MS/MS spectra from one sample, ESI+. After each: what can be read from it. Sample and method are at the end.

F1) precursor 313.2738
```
57.0342   77 [C3H5O+]
57.0706   395 [C4H9+]
59.0611   63
67.0550   62 [C5H7+]
71.0862   311 [C5H11+]
81.0705   126 [C6H9+]
83.0862   137 [C6H11+]
85.1016   152 [C6H13+]
90.9773   124
91.9288   142
91.9339   69
95.0853   85 [C7H11+]
103.0758   110 [C5H11O2+]
109.1017   83 [C8H13+]
142.1591   70
172.1695   151
271.2250   79
271.3193   160
309.1922   66
309.2972   61
313.2745   1000 [C19H37O3+ precursor]
```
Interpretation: Likely the lipid MG 16:0 (C19H38O4, [M+H-H2O]+). Eluted at 5.4 min.

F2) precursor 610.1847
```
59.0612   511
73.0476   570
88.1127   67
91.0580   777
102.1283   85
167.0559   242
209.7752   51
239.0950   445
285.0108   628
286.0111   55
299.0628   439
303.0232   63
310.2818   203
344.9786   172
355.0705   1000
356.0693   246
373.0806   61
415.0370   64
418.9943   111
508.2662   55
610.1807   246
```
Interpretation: Likely siloxane background ion. Eluted at 5.4 min.

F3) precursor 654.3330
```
57.0708   88 [C4H9+]
59.0612   80
83.0499   124 [C5H7O+]
91.9309   86
147.1171   157 [C11H15+]
260.9916   27
337.0239   218
393.0862   144 [C15H23O8P2+]
525.1794   43 [C25H35O8P2+]
581.2423   44 [C29H43O8P2+ loss of C4H11N]
637.3060   1000 [C33H51O8P2+ loss of NH3]
637.4141   25
638.3091   227
```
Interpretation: Tentatively CC(C)(C)c1ccc(OP2(=O)OCC3(CO2)COP(=O)(Oc2ccc(C(C)(C)C)cc2C(C)(C)C)OC3)c(C(C)(C)C)c1 (C33H50O8P2, [M+NH4]+). Eluted at 5.4 min.
Possible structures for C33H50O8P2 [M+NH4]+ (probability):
CC(C)(C)c1ccc(OP2(=O)OCC3(CO2)COP(=O)(Oc2ccc(C(C)(C)C)cc2C(C)(C)C)OC3)c(C(C)(C)C)c1: 0.62
other: 0.38

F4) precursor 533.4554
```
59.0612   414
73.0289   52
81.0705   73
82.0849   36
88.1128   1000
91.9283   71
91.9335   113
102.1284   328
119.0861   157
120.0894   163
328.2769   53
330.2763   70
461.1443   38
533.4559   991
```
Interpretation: The ion is C32H62NaO4+. This ion alone may not settle the call. Some main peaks are unassigned, so the spectrum may be mixed. Eluted at 5.4 min.

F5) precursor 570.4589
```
59.0613   1000
63.0070   29
73.0291   56 [C3H5O2+]
73.0653   32
88.1128   350
89.0604   840 [C4H9O2+]
91.9323   62
133.0862   508 [C6H13O3+]
160.1730   30
177.1125   134 [C8H17O4+]
371.2278   537 [C16H35O9+]
372.2321   54
570.4597   142 [C29H64NO9+ precursor]
```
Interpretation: Best ion formula, uncertain: C29H64NO9+. Eluted at 5.4 min.

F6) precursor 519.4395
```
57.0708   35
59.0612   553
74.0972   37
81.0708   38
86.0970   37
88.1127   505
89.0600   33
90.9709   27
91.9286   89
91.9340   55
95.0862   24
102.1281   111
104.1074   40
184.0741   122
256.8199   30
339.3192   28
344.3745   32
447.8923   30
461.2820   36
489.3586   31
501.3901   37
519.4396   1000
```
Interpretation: The ion is C31H60NaO4+. This ion alone may not settle the call. Some main peaks are unassigned, so the spectrum may be mixed. Eluted at 5.4 min.

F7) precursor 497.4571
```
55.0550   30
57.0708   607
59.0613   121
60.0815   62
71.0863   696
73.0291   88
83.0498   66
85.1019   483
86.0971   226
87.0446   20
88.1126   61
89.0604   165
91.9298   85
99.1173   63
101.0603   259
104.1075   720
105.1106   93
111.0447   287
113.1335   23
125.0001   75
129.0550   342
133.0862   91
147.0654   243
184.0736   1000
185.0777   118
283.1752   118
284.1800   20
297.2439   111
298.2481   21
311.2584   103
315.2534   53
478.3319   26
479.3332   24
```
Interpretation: Fragments with one fitting formula: 104.1075 C5H14NO+, 99.1173 C7H15+, 89.0604 C4H9O2+, 88.1126 C5H14N+, 86.0971 C5H12N+, 85.1019 C6H13+, 73.0291 C3H5O2+, 71.0863 C5H11+, 60.0815 C3H10N+, 59.0613 C2H7N2+, 57.0708 C4H9+. Possible markers: 104.1075 (choline), 89.0604 (polyethylene glycol unit). No formula scored well. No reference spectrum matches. Eluted at 5.4 min.

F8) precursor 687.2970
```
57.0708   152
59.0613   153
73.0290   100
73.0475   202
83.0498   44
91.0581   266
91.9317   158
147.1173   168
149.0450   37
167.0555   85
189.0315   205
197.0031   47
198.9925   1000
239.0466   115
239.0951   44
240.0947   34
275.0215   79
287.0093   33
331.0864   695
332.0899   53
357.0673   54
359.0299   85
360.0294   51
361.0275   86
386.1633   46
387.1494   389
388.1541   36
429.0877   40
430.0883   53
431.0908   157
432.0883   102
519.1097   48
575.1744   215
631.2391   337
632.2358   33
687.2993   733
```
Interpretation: Losses from the precursor: C4H8 to 631.2391. Fragments with one fitting formula: 147.1173 C11H15+, 73.0290 C3H5O2+, 59.0613 C2H7N2+, 57.0708 C4H9+. No formula scored well. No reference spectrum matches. Eluted at 5.4 min.

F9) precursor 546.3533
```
57.0706   39
58.0544   36
59.0613   299
83.0859   40 [C6H11+]
86.0970   227 [C5H12N+]
88.1123   82 [C5H14N+]
91.9303   262
104.1076   1000 [C5H14NO+]
146.9816   249 [C2H5NaO4P+]
177.0913   57 [C11H13O2+]
220.8403   44
275.1935   54
284.2125   45
317.6912   43
339.3722   47
412.1901   52
487.2798   448 [C23H45NaO7P+ loss of C3H9N]
510.6847   45
546.3513   505 [C26H54NNaO7P+ precursor]
```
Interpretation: Likely the lipid LPC 18:0 (C26H54NO7P, [M+Na]+). Eluted at 5.4 min.

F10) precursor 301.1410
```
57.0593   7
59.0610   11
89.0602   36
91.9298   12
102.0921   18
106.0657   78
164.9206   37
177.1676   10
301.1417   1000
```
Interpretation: Fragments with one fitting formula: 106.0657 C7H8N+, 89.0602 C4H9O2+, 59.0610 C2H7N2+. Possible markers: 89.0602 (polyethylene glycol unit). No formula scored well. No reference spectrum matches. Eluted at 5.5 min.

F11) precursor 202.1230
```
145.0887   9
173.0837   14
174.0915   391 [C11H12NO+ loss of C2H4]
175.0950   34
202.1228   1000 [C13H16NO+ precursor]
```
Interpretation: Tentatively 6-ethoxy-2,4-dimethylquinoline, CCOc1ccc2nc(C)cc(C)c2c1 (C13H15NO, [M+H]+). Eluted at 5.5 min.
Possible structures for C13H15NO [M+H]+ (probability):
6-ethoxy-2,4-dimethylquinoline, CCOc1ccc2nc(C)cc(C)c2c1: 0.67
other: 0.33

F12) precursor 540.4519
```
54.0825   38
57.0707   66 [C4H9+]
59.0613   438
71.0863   194 [C5H11+]
73.0290   224 [C3H5O2+]
85.1018   50 [C6H13+]
86.0971   98
88.1127   101
89.0604   1000
91.9295   258
91.9349   76
102.1285   58
104.1075   213
124.9997   62
133.0863   461
134.0900   48
170.7887   46
177.1125   57
184.0734   235
266.3185   51
276.0750   45
284.7762   48
327.2020   453 [C14H31O8+]
```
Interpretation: Best ion formula, uncertain: C28H62NO8+. Eluted at 5.5 min.

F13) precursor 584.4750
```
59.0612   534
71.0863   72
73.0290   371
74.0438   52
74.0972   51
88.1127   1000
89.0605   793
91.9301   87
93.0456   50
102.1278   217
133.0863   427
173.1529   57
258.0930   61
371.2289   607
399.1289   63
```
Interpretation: Fragments with one fitting formula: 102.1278 C6H16N+, 89.0605 C4H9O2+, 88.1127 C5H14N+, 74.0972 C4H12N+, 73.0290 C3H5O2+, 71.0863 C5H11+, 59.0612 C2H7N2+. Possible markers: 89.0605 (polyethylene glycol unit). No formula scored well. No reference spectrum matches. Eluted at 5.5 min.

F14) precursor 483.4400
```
55.0550   105 [C4H7+]
57.0708   902 [C4H9+]
59.0612   578
71.0863   1000 [C5H11+]
74.9921   57
83.0496   89 [C5H7O+]
83.0862   67 [C6H11+]
85.1020   575 [C6H13+]
87.0450   60 [C4H7O2+]
88.1125   127
89.0604   690
90.0638   70
91.9298   257
99.1171   103 [C7H15+]
101.0602   500 [C5H9O2+]
104.1074   140
111.0445   457 [C6H7O2+]
129.0547   579 [C6H9O3+]
133.0861   328
147.0650   489 [C6H11O4+]
172.9909   62
177.1123   91
214.1791   61
265.9067   63
283.1753   638
284.1769   99
297.2427   298 [C18H33O3+]
325.8873   62
453.0818   61
460.0073   73
```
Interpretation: C30H59O4+; most likely C30H58O4 as [M+H]+. No structure assigned. Class: Fatty Acyls. Eluted at 5.5 min.
Possible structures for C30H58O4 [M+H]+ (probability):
bis(10-methylundecyl) hexanedioate, CC(C)CCCCCCCCCOC(=O)CCCCC(=O)OCCCCCCCCCC(C)C: 0.07
didodecyl hexanedioate, CCCCCCCCCCCCOC(=O)CCCCC(=O)OCCCCCCCCCCCC: 0.04
other: 0.89

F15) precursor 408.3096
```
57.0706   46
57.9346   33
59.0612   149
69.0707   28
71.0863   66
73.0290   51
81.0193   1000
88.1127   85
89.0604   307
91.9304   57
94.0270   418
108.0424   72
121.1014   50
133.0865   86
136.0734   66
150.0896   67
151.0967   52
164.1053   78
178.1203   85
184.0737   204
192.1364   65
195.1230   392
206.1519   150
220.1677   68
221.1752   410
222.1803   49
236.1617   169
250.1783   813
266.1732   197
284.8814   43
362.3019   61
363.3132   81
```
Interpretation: Fragments with one fitting formula: 89.0604 C4H9O2+, 88.1127 C5H14N+, 73.0290 C3H5O2+, 71.0863 C5H11+, 59.0612 C2H7N2+. Possible markers: 89.0604 (polyethylene glycol unit). No formula scored well. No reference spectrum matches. Eluted at 5.6 min.

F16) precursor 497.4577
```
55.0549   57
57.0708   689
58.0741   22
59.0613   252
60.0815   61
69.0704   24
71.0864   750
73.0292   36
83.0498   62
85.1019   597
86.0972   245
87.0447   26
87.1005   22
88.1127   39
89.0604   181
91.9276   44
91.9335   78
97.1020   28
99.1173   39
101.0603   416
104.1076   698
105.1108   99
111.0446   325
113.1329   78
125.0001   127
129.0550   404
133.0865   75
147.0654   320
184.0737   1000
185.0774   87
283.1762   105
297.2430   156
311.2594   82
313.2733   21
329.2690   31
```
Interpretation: Fragments with one fitting formula: 113.1329 C8H17+, 104.1076 C5H14NO+, 89.0604 C4H9O2+, 86.0972 C5H12N+, 85.1019 C6H13+, 71.0864 C5H11+, 60.0815 C3H10N+, 59.0613 C2H7N2+, 57.0708 C4H9+, 55.0549 C4H7+. Possible markers: 104.1076 (choline), 89.0604 (polyethylene glycol unit). No formula scored well. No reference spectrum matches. Eluted at 5.6 min.

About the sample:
Sample origin: Homo sapiens
Instrument: Q-Exactive
Preparation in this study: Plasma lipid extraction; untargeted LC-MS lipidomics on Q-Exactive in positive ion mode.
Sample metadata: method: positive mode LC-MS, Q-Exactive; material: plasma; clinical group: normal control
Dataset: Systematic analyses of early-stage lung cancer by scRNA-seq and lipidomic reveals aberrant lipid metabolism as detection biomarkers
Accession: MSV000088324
